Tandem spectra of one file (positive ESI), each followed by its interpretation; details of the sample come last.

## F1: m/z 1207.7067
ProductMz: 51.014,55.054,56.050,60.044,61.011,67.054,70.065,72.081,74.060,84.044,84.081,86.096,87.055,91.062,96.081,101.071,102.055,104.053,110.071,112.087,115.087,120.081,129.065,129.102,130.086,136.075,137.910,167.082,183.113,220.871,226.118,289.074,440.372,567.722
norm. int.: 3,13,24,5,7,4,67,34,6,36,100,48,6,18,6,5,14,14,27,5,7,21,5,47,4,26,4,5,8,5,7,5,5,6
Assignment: Low-mass fragments fit 136.075 C8H10NO+, 129.102 C6H13N2O+, 120.081 C8H10N+, 115.087 C5H11N2O+, 112.087 C5H10N3+, 110.071 C5H8N3+, 102.055 C4H8NO2+, 101.071 C4H9N2O+, 96.081 C6H10N+, 87.055 C3H7N2O+, 86.096 C5H12N+, 84.081 C5H10N+, 84.044 C4H6NO+, 74.060 C3H8NO+, 72.081 C4H10N+, 70.065 C4H8N+, 56.050 C3H6N+, 55.054 C4H7+. Possible markers: 136.075 (tyrosine immonium), 120.081 (phenylalanine immonium), 110.071 (histidine immonium). No formula scored well. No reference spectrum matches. RT 4.8 min.

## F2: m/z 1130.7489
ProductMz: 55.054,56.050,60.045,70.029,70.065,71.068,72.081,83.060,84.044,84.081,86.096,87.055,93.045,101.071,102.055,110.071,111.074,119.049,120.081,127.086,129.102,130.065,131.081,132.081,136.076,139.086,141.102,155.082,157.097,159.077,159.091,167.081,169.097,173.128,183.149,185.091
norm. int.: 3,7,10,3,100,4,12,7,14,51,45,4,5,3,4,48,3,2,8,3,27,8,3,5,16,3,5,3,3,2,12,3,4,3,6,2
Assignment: Low-mass fragments fit 159.091 C10H11N2+, 141.102 C7H13N2O+, 136.076 C8H10NO+, 132.081 C9H10N+, 130.065 C9H8N+, 129.102 C6H13N2O+, 120.081 C8H10N+, 110.071 C5H8N3+, 86.096 C5H12N+, 84.081 C5H10N+, 84.044 C4H6NO+, 83.060 C4H7N2+, 72.081 C4H10N+, 70.065 C4H8N+, 60.045 C2H6NO+, 56.050 C3H6N+. Possible markers: 136.076 (tyrosine immonium), 110.071 (histidine immonium), 86.096 (leucine or isoleucine immonium). No formula scored well. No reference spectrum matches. RT 4.8 min.

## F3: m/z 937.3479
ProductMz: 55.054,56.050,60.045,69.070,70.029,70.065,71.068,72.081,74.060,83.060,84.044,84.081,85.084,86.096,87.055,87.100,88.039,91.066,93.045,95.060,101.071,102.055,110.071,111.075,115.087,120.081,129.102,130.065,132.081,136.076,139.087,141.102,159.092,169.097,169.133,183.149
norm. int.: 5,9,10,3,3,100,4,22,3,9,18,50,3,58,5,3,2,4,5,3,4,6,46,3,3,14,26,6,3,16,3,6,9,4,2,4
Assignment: Low-mass fragments fit 159.092 C10H11N2+, 141.102 C7H13N2O+, 136.076 C8H10NO+, 130.065 C9H8N+, 129.102 C6H13N2O+, 120.081 C8H10N+, 110.071 C5H8N3+, 102.055 C4H8NO2+, 93.045 C5H5N2+, 86.096 C5H12N+, 84.081 C5H10N+, 84.044 C4H6NO+, 83.060 C4H7N2+, 72.081 C4H10N+, 70.065 C4H8N+, 60.045 C2H6NO+, 56.050 C3H6N+, 55.054 C4H7+. Possible markers: 136.076 (tyrosine immonium), 110.071 (histidine immonium), 86.096 (leucine or isoleucine immonium). No formula scored well. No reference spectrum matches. RT 4.8 min.

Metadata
Sample origin: Mus musculus
Mass spectrometer: Q Exactive
Genotype: Baat knockout
Extract: 70% methanol
Material: feces
Study: BAAT knockout mouse metabolome
Accession: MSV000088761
